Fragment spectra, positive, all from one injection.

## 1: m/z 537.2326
362.205 10
361.201 100 C21H29O5+
343.191 60 C21H27O4+
331.190 8 C20H27O4+
325.179 16 C21H25O3+
313.179 14 C20H25O3+
285.184 9 C19H25O2+
283.169 13 C19H23O2+
265.159 9 C19H21O+
163.112 52 C11H15O+
161.096 9 C11H13O+
141.018 22 C6H5O4+
135.081 9 C9H11O+
131.034 15 C5H7O4+
121.065 16 C8H9O+
113.023 18 C5H5O3+
85.029 34 C4H5O2+
73.029 14 C3H5O2+
Call: Best ion formula, uncertain: C27H37O11+. Elutes at 3.0 min.
Ranked candidates for C27H36O11 [M+H]+: Aldosterone 18-glucuronide, CC12CCC(=O)C=C1CCC1C2C2CC3(C(OC4OC(C(=O)O)C(O)C(O)C4O)O2)C(C(=O)CO)CCC13, p=0.08; CC12CCC(=O)C=C1CCC1C2C(=O)CC2(C)C1CCC2(O)C(=O)COC1OC(C(=O)O)C(O)C(O)C1O (in silico), p=0.05; none of these, p=0.87

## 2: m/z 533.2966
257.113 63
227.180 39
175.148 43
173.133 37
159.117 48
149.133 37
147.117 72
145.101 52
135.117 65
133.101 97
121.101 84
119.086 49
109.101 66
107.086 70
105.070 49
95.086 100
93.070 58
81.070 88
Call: Tentative formulas, best first: C26H45O11+ 0.72. Top candidate: [M+H]+ of C26H44O11. Assuming C26H45O11+: main product ions: 227.180 C17H23+, 175.148 C13H19+, 173.133 C13H17+, 159.117 C12H15+, 149.133 C11H17+, 147.117 C11H15+, 145.101 C11H13+, 135.117 C10H15+, 133.101 C10H13+, 121.101 C9H13+, 119.086 C9H11+, 109.101 C8H13+, 107.086 C8H11+, 105.070 C8H9+, 95.086 C7H11+, 93.070 C7H9+, 81.070 C6H9+. Elutes at 3.0 min.

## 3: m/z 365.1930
365.193 62 precursor
317.189 28 C15H29N2O3S+ (CH4S lost)
302.160 7 C15H28NOS2+ (CH5NO2 lost)
269.189 13
254.157 31 C14H24NOS+
220.091 4
219.088 88 C10H19OS2+
206.154 6 C13H20NO+
171.084 50 C9H15OS+
147.113 13 C6H15N2O2+
130.086 21 C6H12NO2+
129.102 5 C6H13N2O+
123.081 75 C8H11O+
121.065 7 C8H9O+
95.086 11 C7H11+
84.081 100 C5H10N+
81.070 3
61.011 3
Call: Best ion formula, uncertain: C16H33N2O3S2+. Elutes at 3.0 min.
Ranked candidates for C16H32N2O3S2 [M+H]+: CSCCC(CCCCC(=O)NCCCCC(N)C(=O)O)SC (in silico), p=0.12; none of these, p=0.88

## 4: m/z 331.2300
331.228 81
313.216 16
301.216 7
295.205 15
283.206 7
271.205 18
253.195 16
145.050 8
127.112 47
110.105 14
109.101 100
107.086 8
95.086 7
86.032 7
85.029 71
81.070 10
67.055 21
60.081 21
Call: Small ions: 109.101 C8H13+, 107.086 C8H11+, 95.086 C7H11+, 85.029 C4H5O2+, 81.070 C6H9+, 67.055 C5H7+, 60.081 C3H10N+. Commonly read as 85.029 (the acylcarnitine marker), though other structures fit. Elutes at 3.0 min.

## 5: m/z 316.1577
316.157 4 precursor
169.105 7 C10H17S+
164.038 10 C5H10NO3S+
153.128 4 C10H17O+
136.120 5
135.117 100 C10H15+
130.050 41 C5H8NO3+
122.027 25 C3H8NO2S+
109.101 4
107.086 25 C8H11+
95.086 8 C7H11+
93.070 26 C7H9+
88.039 6 C3H6NO2+
85.101 3
85.029 10 C4H5O2+
84.045 8 C4H6NO+
79.055 3
76.022 3
Call: Best ion formula, uncertain: C15H26NO4S+. A better scan would help confirm this. Elutes at 3.0 min.

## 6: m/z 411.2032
235.168 65 C15H23O2+
235.131 100
217.159 34 C15H21O+
189.164 41 C14H21+
153.128 45 C10H17O+
147.117 79 C11H15+
145.101 30 C11H13+
141.018 21 C6H5O4+
135.117 48 C10H15+
125.096 43 C8H13O+
121.101 25 C9H13+
119.086 31 C9H11+
111.081 22 C7H11O+
109.101 79 C8H13+
107.086 54 C8H11+
95.049 22 C6H7O+
93.070 25 C7H9+
71.050 29 C4H7O+
Call: Best ion formula, uncertain: C21H31O8+. Elutes at 3.0 min.

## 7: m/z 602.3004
283.242 7 C21H31+
222.097 2
205.090 2
204.087 71 C8H14NO5+
186.076 34 C8H12NO4+
168.066 38 C8H10NO3+
159.117 3
149.133 2
145.101 3
144.066 21 C6H10NO3+
139.059 3
138.055 100 C7H8NO2+
133.101 12 C10H13+
126.055 50 C6H8NO2+
98.060 5 C5H8NO+
96.045 3
84.045 13 C4H6NO+
81.070 2
Call: Best ion formula, uncertain: C29H48NO10S+. Elutes at 3.0 min.

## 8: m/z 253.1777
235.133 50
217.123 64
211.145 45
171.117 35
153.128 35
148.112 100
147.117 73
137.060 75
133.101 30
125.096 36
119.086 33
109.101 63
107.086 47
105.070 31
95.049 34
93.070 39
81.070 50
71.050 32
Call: Small ions: 71.050 C4H7O+. Elutes at 3.0 min.

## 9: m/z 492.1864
317.136 11
316.194 8
300.131 8
299.128 94 C18H19O4+
282.121 7
281.117 62 C18H17O3+
263.165 9 C16H23O3+
263.107 35 C18H15O2+
245.154 11 C16H21O2+
221.154 10 C14H21O2+
203.143 7 C14H19O+
185.133 7 C14H17+
149.060 12 C9H9O2+
141.019 7 C6H5O4+
135.117 9 C10H15+
133.065 100 C9H9O+
107.049 52 C7H7O+
81.070 7 C6H9+
Call: Tentatively Enterolactone 3''-glucuronide, O=C1OCC(Cc2cccc(OC3OC(C(=O)O)C(O)C(O)C3O)c2)C1Cc1cccc(O)c1 or a related isomer (C24H26O10, [M+NH4]+). Elutes at 3.0 min.
Ranked candidates for C24H26O10 [M+NH4]+: Enterolactone 3''-glucuronide, O=C1OCC(Cc2cccc(OC3OC(C(=O)O)C(O)C(O)C3O)c2)C1Cc1cccc(O)c1, p=0.07; Enterolactone 3'-glucuronide, O=C1OCC(Cc2cccc(O)c2)C1Cc1cccc(OC2OC(C(=O)O)C(O)C(O)C2O)c1, p=0.07; none of these, p=0.86

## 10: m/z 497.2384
321.206 5 C19H29O4+
321.110 6
304.199 4
303.195 64 C19H27O3+
285.185 51 C19H25O2+
267.174 4 C19H23O+
258.194 6
257.190 100 C18H25O+
245.154 9 C16H21O2+
239.180 33 C18H23+
227.143 22 C16H19O+
199.148 22 C15H19+
197.133 7 C15H17+
159.117 13 C12H15+
143.086 5 C11H11+
141.018 7 C6H5O4+
117.070 15 C9H9+
81.070 9 C6H9+
Call: Likely formula C25H36O10 ([M+H]+, ion C25H37O10+). Elutes at 3.0 min.

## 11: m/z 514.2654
321.206 18 C19H29O4+
304.198 7
303.195 99 C19H27O3+
285.185 53 C19H25O2+
267.175 4 C19H23O+
258.193 6
257.190 100 C18H25O+
245.154 8 C16H21O2+
239.180 29 C18H23+
227.144 18 C16H19O+
211.148 4
199.148 18 C15H19+
197.133 5 C15H17+
165.091 5 C10H13O2+
159.117 10 C12H15+
141.018 18 C6H5O4+
117.070 11 C9H9+
81.070 6 C6H9+
Call: Best ion formula, uncertain: C25H40NO10+. This ion alone may not settle the call. Elutes at 3.0 min.

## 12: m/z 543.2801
349.238 8 C21H33O4+
332.230 8
331.227 100 C21H31O3+
313.216 33 C21H29O2+
295.205 15 C21H27O+
283.205 12 C20H27O+
272.209 5
271.206 70 C19H27O+
269.190 6 C19H25O+
253.195 31 C19H25+
175.112 7 C12H15O+
161.096 12 C11H13O+
159.029 11 C6H7O5+
149.133 8 C11H17+
141.018 39 C6H5O4+
107.086 4 C8H11+
95.086 5 C7H11+
85.029 7 C4H5O2+
Call: Tentatively Cortolone-3-glucuronide, CC12CC(OC3OC(C(=O)O)C(O)C(O)C3O)CCC1CCC1C2C(=O)CC2(C)C1CCC2(O)C(O)CO or a related isomer (C27H42O11, [M+H]+). Elutes at 3.1 min.
Ranked candidates for C27H42O11 [M+H]+: CC12CCC(OC3OC(C(=O)O)C(O)C(O)C3O)CC1CCC1C2C(=O)CC2(C)C1CCC2(O)C(O)CO, p=0.23; Cortolone-3-glucuronide, CC12CC(OC3OC(C(=O)O)C(O)C(O)C3O)CCC1CCC1C2C(=O)CC2(C)C1CCC2(O)C(O)CO, p=0.13; CC12CCC(O)CC1CCC1C2C(O)CC2(C)C1CCC2(O)C(=O)COC1OC(C(=O)O)C(O)C(O)C1O, p=0.05; none of these, p=0.59

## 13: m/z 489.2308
489.232 13 precursor
314.201 6
313.198 100 C15H30NaO5+
278.147 5
277.143 15
271.151 5 C12H24NaO5+
260.136 2
259.133 7 C16H19O3+
231.138 6 C15H19O2+
85.029 2
Call: Likely formula C21H38O11 ([M+Na]+, ion C21H38NaO11+). This ion alone may not settle the call. Elutes at 3.1 min.

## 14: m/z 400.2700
400.270 100 precursor
221.154 7 C14H21O2+
197.154 16 C12H21O2+
179.143 8 C12H19O+
161.133 73 C12H17+
144.102 7 C7H14NO2+
135.117 6 C10H15+
133.101 15 C10H13+
121.101 27 C9H13+
119.086 9 C9H11+
105.070 13 C8H9+
97.065 16 C6H9O+
95.086 12 C7H11+
93.070 11 C7H9+
85.029 9 C4H5O2+
81.070 10 C6H9+
79.055 5 C6H7+
60.081 16 C3H10N+
Call: Tentatively the lipid CAR 14:2;O2 (C21H37NO6, [M+H]+). Elutes at 3.1 min.

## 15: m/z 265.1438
247.133 8 C15H19O3+ (H2O lost)
229.122 3
223.097 17 C12H15O4+ (C3H6 lost)
205.086 7 C12H13O3+ (C3H8O lost)
203.107 3
166.058 3
165.055 61 C9H9O3+
163.076 3
152.079 4
151.076 100 C9H11O2+
147.077 3
136.076 4
130.050 23
129.066 3
127.075 2
91.054 5 C7H7+
84.045 4
Call: [M+H]+ of C15H20O4; best candidate, uncertain: Gamma-CEHC, Cc1c(O)cc2c(c1C)OC(C)(CCC(=O)O)CC2. Elutes at 3.1 min.
Ranked candidates for C15H20O4 [M+H]+: Gamma-CEHC, Cc1c(O)cc2c(c1C)OC(C)(CCC(=O)O)CC2, p=0.64; Cc1cc(O)c(C)c2c1OC(C)(CCC(=O)O)CC2, p=0.10; none of these, p=0.26

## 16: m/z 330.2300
330.228 100 precursor
271.154 8 C14H23O5+ (C3H9N lost)
235.133 7 C14H19O3+ (C3H13NO2 lost)
217.123 10 C14H17O2+
189.128 5
171.117 8 C13H15+
164.038 5
151.112 9 C10H15O+
144.102 6 C7H14NO2+
127.112 53 C8H15O+
123.117 10 C9H15+
122.027 7
109.101 84 C8H13+
109.065 11 C7H9O+
85.029 39 C4H5O2+
81.070 8 C6H9+
67.055 24 C5H7+
60.081 20 C3H10N+
Call: Likely formula C17H31NO5 ([M+H]+, ion C17H32NO5+). Elutes at 3.1 min.

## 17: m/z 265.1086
247.169 2
247.133 7
229.123 3
223.097 28 C12H15O4+ (C2H2O lost)
205.086 11 C12H13O3+ (C2H4O2 lost)
203.107 2
166.058 4
165.055 100 C9H9O3+
163.076 5 C10H11O2+
152.079 2
151.076 81 C9H11O2+
147.077 4
136.076 5
130.050 37
129.066 5
91.054 7 C7H7+
84.045 7
Call: Ion formula C14H17O5+; adduct and structure open. A better scan would help confirm this. Elutes at 3.1 min.

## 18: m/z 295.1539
277.143 48 C16H21O4+ (H2O lost)
259.133 83 C16H19O3+ (2 H2O lost)
241.123 35 C16H17O2+ (3 H2O lost)
231.138 100 C15H19O2+ (CH2O2 + H2O lost)
217.123 20 C14H17O2+ (C2H6O3 lost)
215.107 20 C14H15O2+ (C2H8O3 lost)
213.128 14 C15H17O+ (CH6O4 lost)
203.107 15 C13H15O2+ (C3H8O3 lost)
189.091 19 C12H13O2+
165.091 24 C10H13O2+
151.076 10 C9H11O2+
149.096 20 C10H13O+
130.050 35
129.066 27
121.101 12 C9H13+
93.070 25 C7H9+
84.045 14
79.055 11 C6H7+
Call: Likely formula C16H22O5 ([M+H]+, ion C16H23O5+). Elutes at 3.2 min.
Ranked candidates for C16H22O5 [M+H]+: Tocopheronic acid, CC1=C(C)C(=O)C(CCC(C)(O)CCC(=O)O)=C(C)C1=O, p=0.48; none of these, p=0.52

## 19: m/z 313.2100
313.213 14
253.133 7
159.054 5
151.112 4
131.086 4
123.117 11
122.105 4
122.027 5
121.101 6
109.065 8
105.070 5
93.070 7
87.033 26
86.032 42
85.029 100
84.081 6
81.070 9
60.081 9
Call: Small ions: 93.070 C7H9+, 85.029 C4H5O2+, 84.081 C5H10N+, 81.070 C6H9+, 60.081 C3H10N+. Commonly read as 85.029 (the acylcarnitine marker), though other structures fit. Elutes at 3.2 min.

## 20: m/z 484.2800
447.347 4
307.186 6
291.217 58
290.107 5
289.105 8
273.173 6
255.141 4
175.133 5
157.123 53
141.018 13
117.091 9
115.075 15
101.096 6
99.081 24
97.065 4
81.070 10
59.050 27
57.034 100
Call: Small ions: 117.091 C6H13O2+, 81.070 C6H9+, 59.050 C3H7O+, 57.034 C3H5O+. Tentative formulas, best first: C27H38N3O5+ 0.12. Elutes at 3.2 min.

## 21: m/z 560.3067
349.238 11 C21H33O4+
331.227 91 C21H31O3+
319.227 13 C20H31O3+
313.216 100
301.216 65 C20H29O2+
295.205 75 C21H27O+
283.206 31 C20H27O+
277.195 17 C21H25+
271.205 17 C19H27O+
267.211 12 C20H27+
253.195 41 C19H25+
251.180 9 C19H23+
213.128 14 C15H17O+
185.096 9 C13H13O+
159.117 9 C12H15+
141.018 28 C6H5O4+
113.023 11 C5H5O3+
85.029 24 C4H5O2+
Call: Likely formula C27H42O11 ([M+NH4]+, ion C27H46NO11+). Elutes at 3.2 min.
Ranked candidates for C27H42O11 [M+NH4]+: CC12CCC(OC3OC(C(=O)O)C(O)C(O)C3O)CC1CCC1C2C(O)CC2(C)C1CCC2(O)C(=O)CO, p=0.12; Cortolone-3-glucuronide, CC12CC(OC3OC(C(=O)O)C(O)C(O)C3O)CCC1CCC1C2C(=O)CC2(C)C1CCC2(O)C(O)CO, p=0.09; none of these, p=0.79

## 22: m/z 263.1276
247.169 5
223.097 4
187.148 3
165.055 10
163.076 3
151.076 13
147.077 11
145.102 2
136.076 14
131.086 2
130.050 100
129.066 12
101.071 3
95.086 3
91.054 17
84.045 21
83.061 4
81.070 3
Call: Best ion formula, uncertain: C15H19O4+. A better scan would help confirm this. Much of the strong signal is not assigned to this ion. Elutes at 3.2 min.

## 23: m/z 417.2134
275.139 21
223.170 100 C14H23O2+
223.097 17 C12H15O4+
205.159 55 C14H21O+
187.149 28 C14H19+
163.148 22 C12H19+
149.024 74 C8H5O3+
139.112 52 C9H15O+
121.101 27 C9H13+
113.096 50 C7H13O+
109.101 19 C8H13+
107.086 20 C8H11+
99.081 44 C6H11O+
95.086 31 C7H11+
93.070 23 C7H9+
85.101 31 C6H13+
81.070 21 C6H9+
71.086 29 C5H11+
Call: Likely formula C20H32O9 ([M+H]+, ion C20H33O9+). Elutes at 3.2 min.

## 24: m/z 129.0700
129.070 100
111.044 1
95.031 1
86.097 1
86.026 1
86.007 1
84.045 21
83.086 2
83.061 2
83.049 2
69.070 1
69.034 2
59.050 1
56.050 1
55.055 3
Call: Best ion formula, uncertain: C10H9+. Elutes at 3.2 min.

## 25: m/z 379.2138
379.213 50 precursor
343.191 19 C21H27O4+ (2 H2O lost)
297.185 16 C20H25O2+ (CH6O4 lost)
279.174 11 C20H23O+
269.189 11 C19H25O+
268.182 26 C19H24O+•
267.175 17 C19H23O+
223.133 10 C13H19O3+
169.123 11 C10H17O2+
147.117 30 C11H15+
145.102 8 C11H13+
133.101 8 C10H13+
127.112 9 C8H15O+
123.081 10 C8H11O+
121.065 100 C8H9O+
109.101 14 C8H13+
107.086 9 C8H11+
95.086 7 C7H11+
Call: Likely formula C21H30O6 ([M+H]+, ion C21H31O6+). Class: Steroids and steroid derivatives. Elutes at 3.2 min.
Ranked candidates for C21H30O6 [M+H]+: CC12CCC(=O)C=C1CCC1C2C(O)CC2(C)C1CCC2(O)C(=O)C(O)O, p=0.23; CC12CCC(=O)C=C1CCC1C2C(O)CC23COC(O)(CO)C2(O)CCC13, p=0.08; 18-hydroxycortisol, CC12CCC(=O)C=C1CCC1C2C(O)CC2(CO)C1CCC2(O)C(=O)CO, p=0.05; CC12CCC(=O)C=C1CCC1C2C(O)(O)CC2(C)C1CCC2(O)C(=O)CO, p=0.04; CC12CCC(=O)C=C1CCC1C2C(O)CC2(C)C(O)(C(=O)CO)CCC12O, p=0.03; none of these, p=0.57

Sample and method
Organism or sample type: Homo sapiens
Acquired on: Q Exactive
Extract: methanol
Material: urine
Method: C18 positive ESI, Q Exactive
Clinical group: healthy
Study: Amerindians UrbanizationGradient
Keywords: feces, urine, skin, urban
MassIVE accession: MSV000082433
